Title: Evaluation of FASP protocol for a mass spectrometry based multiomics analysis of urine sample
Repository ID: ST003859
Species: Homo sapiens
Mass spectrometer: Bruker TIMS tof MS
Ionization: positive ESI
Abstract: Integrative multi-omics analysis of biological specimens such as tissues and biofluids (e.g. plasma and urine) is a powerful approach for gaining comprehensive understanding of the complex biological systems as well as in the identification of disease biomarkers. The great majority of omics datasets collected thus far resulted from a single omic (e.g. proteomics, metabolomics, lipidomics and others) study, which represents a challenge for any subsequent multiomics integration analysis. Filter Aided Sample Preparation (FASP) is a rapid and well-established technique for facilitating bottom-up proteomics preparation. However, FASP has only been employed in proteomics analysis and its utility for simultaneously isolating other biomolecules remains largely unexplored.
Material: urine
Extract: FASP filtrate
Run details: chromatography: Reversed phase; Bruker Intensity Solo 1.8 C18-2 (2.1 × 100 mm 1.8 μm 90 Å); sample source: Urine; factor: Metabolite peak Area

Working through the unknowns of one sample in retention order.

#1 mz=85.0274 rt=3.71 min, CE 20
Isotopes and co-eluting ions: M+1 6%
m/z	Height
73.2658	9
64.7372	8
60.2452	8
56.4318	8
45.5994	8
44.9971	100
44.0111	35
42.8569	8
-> Tentative composition C4H5O2+. This scan alone may not settle the call. (p = 0.84).
Assigned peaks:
- 44.9971 = CHO2+
Ranked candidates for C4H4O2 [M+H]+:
- 2-hydroxy-3-methylcycloprop-2-en-1-one, Cc1c(O)c1=O, p=0.19
- 2(5H)-Furanone, O=C1C=CCO1, p=0.07
- 2-methylideneoxetan-3-one, C=C1OCC1=O, p=0.04
- none of these, p=0.70

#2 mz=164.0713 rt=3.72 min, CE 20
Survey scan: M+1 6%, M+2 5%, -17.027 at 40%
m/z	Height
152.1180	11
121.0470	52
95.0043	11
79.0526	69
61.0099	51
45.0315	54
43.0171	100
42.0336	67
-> Tentative composition C6H14NO2S+. This scan alone may not settle the call. (p = 0.86).
Assigned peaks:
- 42.0336 = C2H4N+
- 43.0171 = C2H3O+
- 45.0315 = C2H5O+
- 61.0099 = C2H5S+
- 79.0526 = C6H7+

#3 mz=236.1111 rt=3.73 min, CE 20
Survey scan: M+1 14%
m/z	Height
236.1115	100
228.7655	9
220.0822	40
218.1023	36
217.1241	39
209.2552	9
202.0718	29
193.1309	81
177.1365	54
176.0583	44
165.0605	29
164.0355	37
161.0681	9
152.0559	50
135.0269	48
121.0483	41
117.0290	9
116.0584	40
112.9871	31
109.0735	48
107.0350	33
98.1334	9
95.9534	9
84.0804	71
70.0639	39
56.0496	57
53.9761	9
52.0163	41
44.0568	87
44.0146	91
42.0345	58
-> Precursor loses H2O to 218.1023, C6H12O6 to 56.0496. Low-mass fragments fit 84.0804 C5H10N+, 70.0639 C4H8N+, 56.0496 C3H6N+, 52.0163 C3H2N+, 42.0345 C2H4N+. Commonly read as 84.0804 (lysine or pipecolate immonium), 70.0639 (proline immonium), though other structures fit. Formula: undetermined. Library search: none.

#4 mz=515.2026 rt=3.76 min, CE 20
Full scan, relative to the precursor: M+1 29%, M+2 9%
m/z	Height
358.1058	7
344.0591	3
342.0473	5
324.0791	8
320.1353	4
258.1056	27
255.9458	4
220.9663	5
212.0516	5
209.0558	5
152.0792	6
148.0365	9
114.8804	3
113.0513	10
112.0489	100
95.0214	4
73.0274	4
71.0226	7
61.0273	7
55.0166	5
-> Low-mass fragments fit 71.0226 C2H3N2O+, 61.0273 C2H5O2+. Formula: undetermined. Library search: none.

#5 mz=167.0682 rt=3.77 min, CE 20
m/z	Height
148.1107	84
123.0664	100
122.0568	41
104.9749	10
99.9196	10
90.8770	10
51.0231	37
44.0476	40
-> Tentative composition C9H11O3+. This scan alone may not settle the call. Some main peaks are unassigned, so the spectrum may be mixed.

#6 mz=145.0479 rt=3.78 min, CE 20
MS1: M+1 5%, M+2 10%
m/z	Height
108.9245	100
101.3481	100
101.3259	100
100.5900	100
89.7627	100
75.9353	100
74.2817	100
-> Tentative composition C6H9O4+. This scan alone may not settle the call. Some main peaks are unassigned, so the spectrum may be mixed.

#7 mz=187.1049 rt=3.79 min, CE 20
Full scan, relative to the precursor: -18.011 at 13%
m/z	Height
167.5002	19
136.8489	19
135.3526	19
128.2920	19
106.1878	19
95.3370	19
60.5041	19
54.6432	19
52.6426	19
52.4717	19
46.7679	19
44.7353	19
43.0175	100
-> Composition C8H15N2O3+; not identified further. This scan alone may not settle the call. Some main peaks are unassigned, so the spectrum may be mixed.

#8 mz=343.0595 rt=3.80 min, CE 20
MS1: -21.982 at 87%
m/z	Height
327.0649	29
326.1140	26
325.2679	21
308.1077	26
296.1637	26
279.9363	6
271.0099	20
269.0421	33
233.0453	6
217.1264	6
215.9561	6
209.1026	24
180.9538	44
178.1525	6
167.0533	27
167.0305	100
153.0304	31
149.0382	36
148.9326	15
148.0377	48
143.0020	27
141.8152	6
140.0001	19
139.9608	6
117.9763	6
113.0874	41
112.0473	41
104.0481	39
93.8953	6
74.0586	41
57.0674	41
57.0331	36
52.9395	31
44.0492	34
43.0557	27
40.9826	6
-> Precursor loses C6H8O6 to 167.0305. Low-mass fragments fit 74.0586 C3H8NO+, 57.0331 C3H5O+, 44.0492 C2H6N+, 43.0557 C3H7+. Formula: undetermined. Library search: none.

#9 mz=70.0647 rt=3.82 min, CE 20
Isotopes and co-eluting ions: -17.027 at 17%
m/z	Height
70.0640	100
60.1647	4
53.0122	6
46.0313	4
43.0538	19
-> Tentative composition C4H8N+. May be an in-source fragment. (p = 0.61).
Assigned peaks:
- 43.0538 = C3H7+
- 70.0640 = C4H8N+ (precursor)

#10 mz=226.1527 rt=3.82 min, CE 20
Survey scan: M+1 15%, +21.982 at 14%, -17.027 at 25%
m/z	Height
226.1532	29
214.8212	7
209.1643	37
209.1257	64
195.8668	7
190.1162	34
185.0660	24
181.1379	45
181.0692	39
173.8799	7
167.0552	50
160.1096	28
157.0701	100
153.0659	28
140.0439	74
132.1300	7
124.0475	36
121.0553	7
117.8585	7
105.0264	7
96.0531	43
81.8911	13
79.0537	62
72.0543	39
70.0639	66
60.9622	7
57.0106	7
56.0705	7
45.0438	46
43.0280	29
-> Tentative composition C11H20N3O2+. This scan alone may not settle the call.

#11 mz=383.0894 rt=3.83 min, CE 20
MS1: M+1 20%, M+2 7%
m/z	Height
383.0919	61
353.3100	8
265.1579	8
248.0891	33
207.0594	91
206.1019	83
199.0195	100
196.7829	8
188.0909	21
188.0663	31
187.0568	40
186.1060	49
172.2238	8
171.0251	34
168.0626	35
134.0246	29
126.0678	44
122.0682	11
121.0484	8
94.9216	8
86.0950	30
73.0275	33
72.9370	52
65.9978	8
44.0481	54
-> Precursor loses C6H8O6 to 207.0594. Low-mass fragments fit 86.0950 C5H12N+, 73.0275 C3H5O2+, 44.0481 C2H6N+. Commonly read as 86.0950 (leucine or isoleucine immonium), though other structures fit. Tentative formulas, best first: C16H19N2O7S+, score 0.15. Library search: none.

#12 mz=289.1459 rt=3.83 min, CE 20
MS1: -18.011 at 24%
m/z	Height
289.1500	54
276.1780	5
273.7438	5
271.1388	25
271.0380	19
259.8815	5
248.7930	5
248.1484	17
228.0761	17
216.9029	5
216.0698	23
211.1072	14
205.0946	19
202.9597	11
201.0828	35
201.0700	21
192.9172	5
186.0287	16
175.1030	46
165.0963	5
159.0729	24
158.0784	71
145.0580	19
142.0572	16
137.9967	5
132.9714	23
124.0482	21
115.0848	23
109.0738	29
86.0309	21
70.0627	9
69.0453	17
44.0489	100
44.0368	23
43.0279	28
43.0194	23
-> Low-mass fragments fit 115.0848 C5H11N2O+, 69.0453 C3H5N2+, 44.0489 C2H6N+, 43.0194 C2H3O+. Formula: undetermined. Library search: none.

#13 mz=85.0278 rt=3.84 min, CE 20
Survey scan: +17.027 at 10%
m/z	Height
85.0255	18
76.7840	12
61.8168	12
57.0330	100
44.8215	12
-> Composition C4H5O2+; not identified further. This scan alone may not settle the call. (p = 0.98).
Assigned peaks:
- 57.0330 = C3H5O+
Ranked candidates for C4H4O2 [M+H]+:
- 2(5H)-Furanone, O=C1C=CCO1, p=0.13
- 3-methylcyclopropane-1,2-dione, CC1C(=O)C1=O, p=0.03
- none of these, p=0.84

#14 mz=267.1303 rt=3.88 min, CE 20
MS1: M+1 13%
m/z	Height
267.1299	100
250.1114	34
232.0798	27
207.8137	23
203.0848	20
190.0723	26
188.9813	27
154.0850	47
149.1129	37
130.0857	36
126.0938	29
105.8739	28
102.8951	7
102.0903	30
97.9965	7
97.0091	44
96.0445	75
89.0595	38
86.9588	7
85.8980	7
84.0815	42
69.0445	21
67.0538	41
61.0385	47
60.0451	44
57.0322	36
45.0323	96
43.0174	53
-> Tentative composition C13H19N2O4+. The call may need more than this one scan. (p = 0.57).
Assigned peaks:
- 43.0174 = C2H3O+
- 45.0323 = C2H5O+
- 57.0322 = C3H5O+
- 60.0451 = C2H6NO+
- 67.0538 = C5H7+
- 69.0445 = C3H5N2+
- 84.0815 = C5H10N+
- 89.0595 = C4H9O2+
- 96.0445 = C5H6NO+
- 102.0903 = C5H12NO+
- 130.0857 = C6H12NO2+
- 154.0850 = C8H12NO2+
- 267.1299 = C13H19N2O4+ (precursor)

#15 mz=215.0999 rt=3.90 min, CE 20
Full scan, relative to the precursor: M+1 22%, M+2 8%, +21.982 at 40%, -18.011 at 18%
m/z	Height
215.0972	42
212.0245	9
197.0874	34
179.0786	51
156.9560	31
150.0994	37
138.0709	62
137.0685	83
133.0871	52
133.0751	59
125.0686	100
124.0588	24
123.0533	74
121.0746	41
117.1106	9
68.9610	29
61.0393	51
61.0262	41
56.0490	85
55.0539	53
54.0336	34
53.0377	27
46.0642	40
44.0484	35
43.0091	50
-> Precursor loses 2 H2O to 179.0786. Tentative formulas, best first: C9H15N2O4+, score 0.77. If right, neutral C9H14N2O4, [M+H]+. If C9H15N2O4+: fragment formulas: 179.0786 C9H11N2O2+, 137.0685 C7H9N2O+, 133.0871 C6H13O3+, 133.0751 C8H9N2+, 125.0686 C6H9N2O+, 123.0533 C6H7N2O+, 121.0746 C7H9N2+, 61.0262 C2H5O2+, 56.0490 C3H6N+, 55.0539 C4H7+, 54.0336 C3H4N+, 53.0377 C4H5+, 46.0642 C2H8N+, 44.0484 C2H6N+. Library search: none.

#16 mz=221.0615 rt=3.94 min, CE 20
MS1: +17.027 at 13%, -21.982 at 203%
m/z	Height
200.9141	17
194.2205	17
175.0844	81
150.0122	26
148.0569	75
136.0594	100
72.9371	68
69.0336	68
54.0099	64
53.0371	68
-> C7H10N4NaO3+; most likely C7H10N4O3 as [M+Na]+. No structure assigned. This ion alone may not settle the call. (p = 0.89).
Assigned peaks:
- 69.0336 = C4H5O+
